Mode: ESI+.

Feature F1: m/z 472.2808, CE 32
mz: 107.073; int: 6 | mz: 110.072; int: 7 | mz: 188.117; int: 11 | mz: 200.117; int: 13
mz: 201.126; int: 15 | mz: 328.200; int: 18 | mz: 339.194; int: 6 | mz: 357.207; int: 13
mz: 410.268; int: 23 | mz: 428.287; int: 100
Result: By mass alone: 110.072 C5H8N3+. RT = 547 s

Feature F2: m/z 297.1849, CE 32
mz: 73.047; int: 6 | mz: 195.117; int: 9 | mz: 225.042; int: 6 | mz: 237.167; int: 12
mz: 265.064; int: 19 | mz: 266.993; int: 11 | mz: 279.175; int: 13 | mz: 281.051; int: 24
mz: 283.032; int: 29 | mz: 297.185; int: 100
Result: Best ion formula, uncertain: C20H25O2+. The spectrum may be mixed. RT = 547 s

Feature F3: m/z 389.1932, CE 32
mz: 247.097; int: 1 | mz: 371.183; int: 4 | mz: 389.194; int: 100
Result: Best ion formula, uncertain: C20H30NaO6+. RT = 548 s.
Peaks:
  389.194 C20H30NaO6+ (precursor)
  371.183 C20H28NaO5+
  247.097 C14H15O4+

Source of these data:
MS platform: Thermo Q Exactive HF-X Orbitrap
Study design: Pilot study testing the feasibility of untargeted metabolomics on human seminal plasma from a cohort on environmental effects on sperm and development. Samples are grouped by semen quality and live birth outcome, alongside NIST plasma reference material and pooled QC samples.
Run type: pooled QC
Sample: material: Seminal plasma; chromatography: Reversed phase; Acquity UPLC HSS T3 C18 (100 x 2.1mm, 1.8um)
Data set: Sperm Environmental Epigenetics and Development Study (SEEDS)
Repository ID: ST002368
